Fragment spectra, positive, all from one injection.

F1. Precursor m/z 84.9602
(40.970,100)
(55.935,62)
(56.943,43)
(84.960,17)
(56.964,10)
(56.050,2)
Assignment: Likely inorganic or metal-containing ion. Estimated probability 0.80.

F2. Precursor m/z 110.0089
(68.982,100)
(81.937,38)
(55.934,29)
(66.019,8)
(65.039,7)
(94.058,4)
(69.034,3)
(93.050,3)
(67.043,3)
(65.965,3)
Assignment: Likely inorganic or metal-containing ion. Estimated probability 0.80.

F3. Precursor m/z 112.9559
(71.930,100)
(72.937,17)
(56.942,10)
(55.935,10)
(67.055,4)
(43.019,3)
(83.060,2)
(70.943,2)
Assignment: Likely inorganic or metal-containing ion. Estimated probability 0.80.

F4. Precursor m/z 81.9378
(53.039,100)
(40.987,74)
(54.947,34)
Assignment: Likely inorganic or metal-containing ion. Estimated probability 0.80.

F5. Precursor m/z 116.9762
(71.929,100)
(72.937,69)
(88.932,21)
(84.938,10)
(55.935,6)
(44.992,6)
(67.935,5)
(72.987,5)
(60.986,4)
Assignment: Likely inorganic or metal-containing ion. Estimated probability 0.80.

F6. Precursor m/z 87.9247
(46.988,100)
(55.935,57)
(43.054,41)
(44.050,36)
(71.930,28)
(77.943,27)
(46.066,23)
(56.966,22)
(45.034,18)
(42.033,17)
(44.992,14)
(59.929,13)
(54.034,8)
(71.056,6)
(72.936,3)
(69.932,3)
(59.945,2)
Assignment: Likely inorganic or metal-containing ion. Estimated probability 0.80.

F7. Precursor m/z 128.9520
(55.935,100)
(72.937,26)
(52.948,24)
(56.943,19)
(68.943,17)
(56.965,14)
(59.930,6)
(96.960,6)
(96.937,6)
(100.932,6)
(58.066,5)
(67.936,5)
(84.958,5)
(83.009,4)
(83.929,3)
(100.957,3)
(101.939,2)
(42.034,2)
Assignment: Likely inorganic or metal-containing ion. Estimated probability 0.80.

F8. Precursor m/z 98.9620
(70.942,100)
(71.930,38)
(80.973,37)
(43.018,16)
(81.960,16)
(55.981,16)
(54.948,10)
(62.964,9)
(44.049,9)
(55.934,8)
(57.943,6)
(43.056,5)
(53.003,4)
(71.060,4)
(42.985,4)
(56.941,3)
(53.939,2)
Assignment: Likely inorganic or metal-containing ion. Estimated probability 0.80.

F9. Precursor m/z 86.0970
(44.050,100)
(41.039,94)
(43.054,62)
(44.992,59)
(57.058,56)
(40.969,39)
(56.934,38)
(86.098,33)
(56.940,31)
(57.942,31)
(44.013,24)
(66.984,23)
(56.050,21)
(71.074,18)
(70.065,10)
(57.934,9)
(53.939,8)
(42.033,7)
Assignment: Neutral losses: C3H6 to 44.050, C2H7N to 41.039. Fragments with one fitting formula: 70.065 C4H8N+, 56.050 C3H6N+, 44.050 C2H6N+, 43.054 C3H7+, 41.039 C3H5+. Candidate ion formulas, none certain: C5H12N+ 0.31.

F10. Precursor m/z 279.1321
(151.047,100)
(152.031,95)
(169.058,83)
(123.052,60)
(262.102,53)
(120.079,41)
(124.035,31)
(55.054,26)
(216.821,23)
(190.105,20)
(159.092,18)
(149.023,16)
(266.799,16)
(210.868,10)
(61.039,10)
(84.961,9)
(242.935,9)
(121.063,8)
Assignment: Fragments with one fitting formula: 55.054 C4H7+.

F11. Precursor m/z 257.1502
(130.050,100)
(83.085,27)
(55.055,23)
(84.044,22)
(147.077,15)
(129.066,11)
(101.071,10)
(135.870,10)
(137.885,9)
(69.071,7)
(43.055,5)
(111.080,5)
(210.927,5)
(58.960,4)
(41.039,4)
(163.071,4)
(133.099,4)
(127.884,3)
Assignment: C12H21N2O4+; most likely C12H20N2O4 as [M+H]+. No structure assigned. Likely class: Carboxylic acids and derivatives. Estimated probability 0.71.
Structure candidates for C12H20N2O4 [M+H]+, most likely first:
- N(2)-[(2E)-3-methylhex-2-enoyl]-glutamine, CCCC(C)=CC(=O)NC(CCC(N)=O)C(=O)O, p=0.17
- 5-amino-2-(hept-2-enoylamino)-5-oxopentanoic acid, CCCCC=CC(=O)NC(CCC(N)=O)C(=O)O (in silico), p=0.06
- none of these, p=0.77
Annotated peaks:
- 147.077: C5H11N2O3+
- 130.050: C5H8NO3+
- 129.066: C5H9N2O2+
- 111.080: C7H11O+
- 101.071: C4H9N2O+
- 84.044: C4H6NO+
- 83.085: C6H11+
- 69.071: C5H9+
- 55.055: C4H7+
- 43.055: C3H7+

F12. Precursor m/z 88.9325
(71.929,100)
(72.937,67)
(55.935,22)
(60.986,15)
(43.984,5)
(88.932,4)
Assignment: Likely inorganic or metal-containing ion. Estimated probability 0.80.

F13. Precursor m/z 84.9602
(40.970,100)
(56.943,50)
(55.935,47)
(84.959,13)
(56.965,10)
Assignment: Likely inorganic or metal-containing ion. Estimated probability 0.80.

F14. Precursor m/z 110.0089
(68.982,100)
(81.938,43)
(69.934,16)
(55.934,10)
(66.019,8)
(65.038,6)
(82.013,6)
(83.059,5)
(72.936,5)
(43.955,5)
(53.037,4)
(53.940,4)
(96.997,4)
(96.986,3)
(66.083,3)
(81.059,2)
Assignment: Likely inorganic or metal-containing ion. Estimated probability 0.80.

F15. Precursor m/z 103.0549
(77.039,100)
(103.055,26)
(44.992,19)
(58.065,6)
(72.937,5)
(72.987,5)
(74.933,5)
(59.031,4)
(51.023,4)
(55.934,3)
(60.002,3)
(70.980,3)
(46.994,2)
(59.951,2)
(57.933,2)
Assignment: Fragments with one fitting formula: 77.039 C6H5+. Candidate ion formulas, none certain: C8H7+ 0.57.

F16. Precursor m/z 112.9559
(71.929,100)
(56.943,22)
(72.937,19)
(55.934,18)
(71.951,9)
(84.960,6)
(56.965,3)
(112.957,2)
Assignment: Likely inorganic or metal-containing ion. Estimated probability 0.80.

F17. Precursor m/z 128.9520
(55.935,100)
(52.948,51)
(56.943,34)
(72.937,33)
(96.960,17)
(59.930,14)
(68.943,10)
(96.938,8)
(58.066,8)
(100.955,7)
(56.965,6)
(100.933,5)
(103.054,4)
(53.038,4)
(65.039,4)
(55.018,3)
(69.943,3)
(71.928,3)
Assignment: Likely inorganic or metal-containing ion. Estimated probability 0.80.

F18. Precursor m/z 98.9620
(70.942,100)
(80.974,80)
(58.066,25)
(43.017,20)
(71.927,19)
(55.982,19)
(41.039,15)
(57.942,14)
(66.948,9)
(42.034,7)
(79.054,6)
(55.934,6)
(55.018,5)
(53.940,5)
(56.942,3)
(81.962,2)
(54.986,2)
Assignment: Likely inorganic or metal-containing ion. Estimated probability 0.80.

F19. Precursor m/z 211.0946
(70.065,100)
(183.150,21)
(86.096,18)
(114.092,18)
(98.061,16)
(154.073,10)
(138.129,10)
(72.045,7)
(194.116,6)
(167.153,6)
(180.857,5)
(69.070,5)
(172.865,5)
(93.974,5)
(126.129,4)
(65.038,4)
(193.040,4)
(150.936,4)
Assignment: Fragments with one fitting formula: 70.065 C4H8N+, 69.070 C5H9+. Commonly read as 70.065 (proline immonium), though other structures fit.

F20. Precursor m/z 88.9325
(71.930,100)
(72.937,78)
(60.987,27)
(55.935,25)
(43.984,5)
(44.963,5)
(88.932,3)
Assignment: Likely inorganic or metal-containing ion. Estimated probability 0.80.

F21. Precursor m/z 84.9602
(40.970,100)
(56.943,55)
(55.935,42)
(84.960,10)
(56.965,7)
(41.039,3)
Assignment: Likely inorganic or metal-containing ion. Estimated probability 0.80.

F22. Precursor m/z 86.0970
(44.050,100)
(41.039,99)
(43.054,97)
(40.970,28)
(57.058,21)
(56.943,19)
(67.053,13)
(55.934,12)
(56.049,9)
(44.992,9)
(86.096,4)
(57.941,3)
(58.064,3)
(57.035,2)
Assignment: C5H12N+; most likely C5H11N as [M+H]+. No structure assigned. Estimated probability 0.86.
Structure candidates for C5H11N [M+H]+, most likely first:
- 1-propylaziridine, CCCN1CC1, p=0.05
- 3-methylbutan-1-imine, CC(C)CC=N, p=0.05
- pentan-2-imine, CCCC(C)=N, p=0.04
- none of these, p=0.86
Annotated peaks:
- 86.096: C5H12N+ precursor
- 56.049: C3H6N+
- 44.050: C2H6N+
- 43.054: C3H7+
- 41.039: C3H5+

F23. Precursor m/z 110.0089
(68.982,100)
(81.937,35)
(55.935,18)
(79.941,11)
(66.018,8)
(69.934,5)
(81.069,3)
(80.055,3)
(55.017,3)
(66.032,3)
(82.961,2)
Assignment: Likely inorganic or metal-containing ion. Estimated probability 0.80.

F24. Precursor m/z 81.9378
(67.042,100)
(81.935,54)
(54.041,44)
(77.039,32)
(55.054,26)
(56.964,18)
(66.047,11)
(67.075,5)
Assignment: Unassigned.

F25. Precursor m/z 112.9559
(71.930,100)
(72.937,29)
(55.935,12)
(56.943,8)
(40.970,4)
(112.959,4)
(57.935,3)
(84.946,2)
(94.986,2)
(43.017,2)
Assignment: Likely inorganic or metal-containing ion. Estimated probability 0.80.

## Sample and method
Organism or sample type: Homo sapiens
Acquired on: 6545 Q-TOF LC/MS
Study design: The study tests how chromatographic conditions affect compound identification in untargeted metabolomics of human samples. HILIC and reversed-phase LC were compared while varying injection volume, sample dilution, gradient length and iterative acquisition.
Sample metadata: dose: 10 uL injection
Project: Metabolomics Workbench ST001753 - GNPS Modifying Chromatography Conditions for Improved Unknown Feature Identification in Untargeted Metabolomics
